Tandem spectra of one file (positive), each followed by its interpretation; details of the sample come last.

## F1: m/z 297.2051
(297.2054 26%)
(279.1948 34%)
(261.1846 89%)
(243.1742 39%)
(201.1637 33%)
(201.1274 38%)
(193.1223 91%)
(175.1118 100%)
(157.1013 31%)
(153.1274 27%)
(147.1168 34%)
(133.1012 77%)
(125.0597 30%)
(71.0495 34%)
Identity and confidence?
Losses from the precursor: H2O to 279.1948, 2 H2O to 261.1846, 3 H2O to 243.1742. Likely formula C17H28O4 ([M+H]+, ion C17H29O4+). It comes off at 175 s.
Possible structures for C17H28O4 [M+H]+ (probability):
  Albocycline K3, CC1=CC=CC(C)(O)CCC(=O)OC(C)C(C)CCC1O: 0.11
  2,3-dihydrocineromycin B, CC1=CCCC(C)C(C)OC(=O)CCC(C)(O)C=CC1O: 0.07
  something else: 0.82

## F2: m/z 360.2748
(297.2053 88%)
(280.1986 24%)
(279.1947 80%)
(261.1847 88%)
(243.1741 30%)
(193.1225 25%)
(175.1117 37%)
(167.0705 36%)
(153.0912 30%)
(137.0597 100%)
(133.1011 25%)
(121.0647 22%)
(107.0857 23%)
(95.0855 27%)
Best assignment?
Ion formula probably C19H38NO5+. This spectrum alone may not be enough to confirm it. It comes off at 176 s.

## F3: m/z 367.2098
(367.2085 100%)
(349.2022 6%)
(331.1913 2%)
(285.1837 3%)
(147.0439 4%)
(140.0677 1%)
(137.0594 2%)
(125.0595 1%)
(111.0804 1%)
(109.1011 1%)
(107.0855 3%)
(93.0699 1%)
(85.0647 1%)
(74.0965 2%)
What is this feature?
Small ions: 109.1011 C8H13+, 107.0855 C8H11+, 93.0699 C7H9+, 74.0965 C4H12N+. It comes off at 177 s.

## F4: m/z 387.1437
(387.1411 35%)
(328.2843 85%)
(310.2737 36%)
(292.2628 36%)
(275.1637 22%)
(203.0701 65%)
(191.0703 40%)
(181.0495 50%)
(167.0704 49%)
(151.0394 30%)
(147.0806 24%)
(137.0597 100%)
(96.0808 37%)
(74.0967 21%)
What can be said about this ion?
Likely formula C21H22O7 ([M+H]+, ion C21H23O7+). It comes off at 178 s.

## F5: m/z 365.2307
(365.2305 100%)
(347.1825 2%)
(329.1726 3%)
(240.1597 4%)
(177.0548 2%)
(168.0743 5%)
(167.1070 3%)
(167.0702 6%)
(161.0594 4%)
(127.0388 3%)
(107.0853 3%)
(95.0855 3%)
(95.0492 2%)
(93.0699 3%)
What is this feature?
Ion formula probably C21H33O5+. Another ion of the same compound would help confirm this. It comes off at 178 s.

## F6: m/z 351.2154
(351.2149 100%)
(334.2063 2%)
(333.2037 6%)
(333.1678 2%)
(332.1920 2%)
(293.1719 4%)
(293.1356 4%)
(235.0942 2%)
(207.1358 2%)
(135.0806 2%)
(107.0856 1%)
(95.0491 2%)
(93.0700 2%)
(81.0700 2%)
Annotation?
Ion formula C20H31O5+; adduct and structure open. This scan alone may not settle the call. It comes off at 179 s.

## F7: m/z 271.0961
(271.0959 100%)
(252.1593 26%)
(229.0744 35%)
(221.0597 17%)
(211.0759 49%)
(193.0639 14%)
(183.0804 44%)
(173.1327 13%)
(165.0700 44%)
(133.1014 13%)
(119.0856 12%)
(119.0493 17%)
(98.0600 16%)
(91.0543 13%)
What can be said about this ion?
Losses from the precursor: C2H4O2 to 211.0759. Likely formula C16H14O4 ([M+H]+, ion C16H15O4+). It comes off at 179 s.
Possible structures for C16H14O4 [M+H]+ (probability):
  COc1cc(C=Cc2ccc(O)c(C=O)c2)ccc1O: 0.12
  COc1cc(C=Cc2ccc(O)cc2)cc(C=O)c1O (in silico): 0.05
  something else: 0.83

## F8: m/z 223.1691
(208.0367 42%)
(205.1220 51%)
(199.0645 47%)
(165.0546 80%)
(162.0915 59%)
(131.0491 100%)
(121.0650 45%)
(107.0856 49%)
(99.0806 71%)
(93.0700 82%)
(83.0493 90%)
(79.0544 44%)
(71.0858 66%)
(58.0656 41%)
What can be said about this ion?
Ion formula C14H23O2+; adduct and structure open. It comes off at 180 s.
Possible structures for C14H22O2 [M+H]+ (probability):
  Rishitin, C=C(C)C1CCC2=C(C1)C(C)C(O)C(O)C2: 0.25
  CC1CCC(O)(C(C)C)C2=CC(=O)CCC21: 0.18
  CC(C)C1CCC(C)C2(O)CCC(=O)C=C12: 0.11
  C=C1CCC(C(C)C)C2(O)CC(=O)CCC12: 0.04
  something else: 0.42

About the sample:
Organism or sample type: Mus musculus
Mass spectrometer: Q Exactive
Preparation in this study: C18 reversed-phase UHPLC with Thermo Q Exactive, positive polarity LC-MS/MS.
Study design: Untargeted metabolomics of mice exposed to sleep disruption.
Strain: C57BL/6N
Method: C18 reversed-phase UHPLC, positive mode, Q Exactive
Treatment: sleep disruption (group not specified)
Study: ONR MouseStudy
